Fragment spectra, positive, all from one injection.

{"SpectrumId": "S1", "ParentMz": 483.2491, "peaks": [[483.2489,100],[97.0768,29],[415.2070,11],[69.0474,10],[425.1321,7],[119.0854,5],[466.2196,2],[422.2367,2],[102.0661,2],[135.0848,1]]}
Small ions: 119.0854 C9H11+, 97.0768 C5H9N2+. RT 0.6 min.

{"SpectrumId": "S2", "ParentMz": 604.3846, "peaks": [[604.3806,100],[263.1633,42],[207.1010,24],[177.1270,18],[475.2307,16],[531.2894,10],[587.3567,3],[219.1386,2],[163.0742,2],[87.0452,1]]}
[M+NH4]+ of C34H50O8, probably Cc1cc(CCC(=O)OCCOCCOCCOC(=O)CCc2cc(C)c(O)c(C(C)(C)C)c2)cc(C(C)(C)C)c1O. Class: Benzene and substituted derivatives. Confidence 0.81. RT 1.1 min.
Candidates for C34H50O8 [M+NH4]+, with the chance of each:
  Cc1cc(CCC(=O)OCCOCCOCCOC(=O)CCc2cc(C)c(O)c(C(C)(C)C)c2)cc(C(C)(C)C)c1O: 81%
  Cc1cc(O)c(C(C)(C)C)cc1CCC(=O)OCCOCCOCCOC(=O)CCc1cc(C(C)(C)C)c(O)cc1C: 5%
  none of these: 14%
Peak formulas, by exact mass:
  604.3806 C34H54NO8+ (precursor)
  587.3567 C34H51O8+ (NH3 lost)
  475.2307 C26H35O8+ (C8H19N lost)
  263.1633 C16H23O3+ (piece *CCOC(=O)CCc1cc(C)c(O)c(C(C)(C)C)c1)
  219.1386 C14H19O2+ (piece *C(=O)CCc1cc(C)c(O)c(C(C)(C)C)c1)
  207.1010 C12H15O3+
  177.1270 C12H17O+ (piece *Cc1cc(C)c(O)c(C(C)(C)C)c1)
  163.0742 C10H11O2+

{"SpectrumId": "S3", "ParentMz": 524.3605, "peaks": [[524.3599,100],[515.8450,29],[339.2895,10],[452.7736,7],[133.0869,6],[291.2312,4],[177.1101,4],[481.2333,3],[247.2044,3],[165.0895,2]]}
Not annotated. RT 1.2 min.

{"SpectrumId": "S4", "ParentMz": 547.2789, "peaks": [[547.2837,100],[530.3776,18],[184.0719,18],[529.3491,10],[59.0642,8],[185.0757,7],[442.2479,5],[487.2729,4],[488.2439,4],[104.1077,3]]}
Small ions: 104.1077 C5H14NO+. Possible markers: 104.1077 (choline). RT 1.5 min.

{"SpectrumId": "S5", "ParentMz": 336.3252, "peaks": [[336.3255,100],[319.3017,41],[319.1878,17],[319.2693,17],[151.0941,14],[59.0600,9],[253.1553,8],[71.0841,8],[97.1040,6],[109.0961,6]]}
Tentative composition C22H42NO+. RT 2.1 min.

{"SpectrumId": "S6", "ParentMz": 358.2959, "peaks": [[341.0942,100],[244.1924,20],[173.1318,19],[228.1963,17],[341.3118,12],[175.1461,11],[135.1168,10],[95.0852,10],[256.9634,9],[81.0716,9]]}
Small ions: 135.1168 C10H15+, 95.0852 C7H11+. RT 2.2 min.

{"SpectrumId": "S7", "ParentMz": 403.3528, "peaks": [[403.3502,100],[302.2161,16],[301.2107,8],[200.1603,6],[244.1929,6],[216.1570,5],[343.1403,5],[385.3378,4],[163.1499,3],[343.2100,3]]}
Unknown. RT 2.2 min.

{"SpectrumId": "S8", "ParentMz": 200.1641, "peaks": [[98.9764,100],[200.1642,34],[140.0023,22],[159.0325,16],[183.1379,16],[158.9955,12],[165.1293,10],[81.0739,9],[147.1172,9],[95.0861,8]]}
Tentative composition C11H22NO2+. This spectrum alone may not be enough to confirm it. Some main peaks are unassigned, so the spectrum may be mixed. RT 2.2 min.

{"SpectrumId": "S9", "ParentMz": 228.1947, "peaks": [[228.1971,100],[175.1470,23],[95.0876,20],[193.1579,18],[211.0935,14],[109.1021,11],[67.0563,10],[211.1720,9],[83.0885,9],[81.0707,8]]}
[M+H]+ of C13H25NO2, probably 1-(heptan-2-ylamino)cyclopentane-1-carboxylic acid, CCCCCC(C)NC1(C(=O)O)CCCC1. RT 2.4 min.

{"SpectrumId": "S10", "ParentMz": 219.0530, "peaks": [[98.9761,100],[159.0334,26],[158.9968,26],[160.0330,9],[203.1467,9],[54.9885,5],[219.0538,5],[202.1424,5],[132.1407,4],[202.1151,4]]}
Likely metal adduct ion. Confidence 0.60. RT 2.5 min.

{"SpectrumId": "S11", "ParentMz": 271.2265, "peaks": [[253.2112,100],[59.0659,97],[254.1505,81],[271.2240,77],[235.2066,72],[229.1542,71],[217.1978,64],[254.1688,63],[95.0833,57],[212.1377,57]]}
Tentative composition C16H31O3+. RT 2.5 min.

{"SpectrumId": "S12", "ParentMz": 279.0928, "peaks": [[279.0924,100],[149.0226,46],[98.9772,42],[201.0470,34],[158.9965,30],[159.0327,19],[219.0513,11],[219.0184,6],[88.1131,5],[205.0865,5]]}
Ion formula C18H16OP+; adduct and structure open. Some main peaks are unassigned, so the spectrum may be mixed. RT 2.5 min.

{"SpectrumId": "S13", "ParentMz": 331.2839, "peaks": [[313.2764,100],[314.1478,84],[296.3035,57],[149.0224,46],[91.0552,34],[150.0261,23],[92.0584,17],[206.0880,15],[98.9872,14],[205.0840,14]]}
Likely formula C19H38O4 ([M+H]+, ion C19H39O4+). RT 2.6 min.

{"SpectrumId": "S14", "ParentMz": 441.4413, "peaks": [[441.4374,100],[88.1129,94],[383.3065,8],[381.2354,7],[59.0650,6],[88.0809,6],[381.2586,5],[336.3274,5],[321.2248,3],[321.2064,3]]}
Tentative formulas, best first: C27H57N2O2+ 0.12. Small ions: 88.1129 C5H14N+. RT 2.6 min.

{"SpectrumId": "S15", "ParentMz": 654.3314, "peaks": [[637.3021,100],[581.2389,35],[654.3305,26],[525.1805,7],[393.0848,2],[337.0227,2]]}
[M+NH4]+ of C33H50O8P2; best candidate, uncertain: CC(C)(C)c1ccc(OP2(=O)OCC3(CO2)COP(=O)(Oc2ccc(C(C)(C)C)cc2C(C)(C)C)OC3)c(C(C)(C)C)c1. Confidence 0.63. RT 2.7 min.
Candidates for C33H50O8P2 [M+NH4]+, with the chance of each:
  CC(C)(C)c1ccc(OP2(=O)OCC3(CO2)COP(=O)(Oc2ccc(C(C)(C)C)cc2C(C)(C)C)OC3)c(C(C)(C)C)c1: 63%
  none of these: 37%
Peak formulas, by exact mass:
  654.3305 C33H54NO8P2+ (precursor)
  637.3021 C33H51O8P2+ (NH3 lost)
  581.2389 C29H43O8P2+ (C4H11N lost)
  525.1805 C25H35O8P2+ (C8H19N lost)

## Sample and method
Organism or sample type: Homo sapiens
This injection: strain: GSC 8-11; genotype: ACADM knockdown (shACADM6); material: cultured cells
Project: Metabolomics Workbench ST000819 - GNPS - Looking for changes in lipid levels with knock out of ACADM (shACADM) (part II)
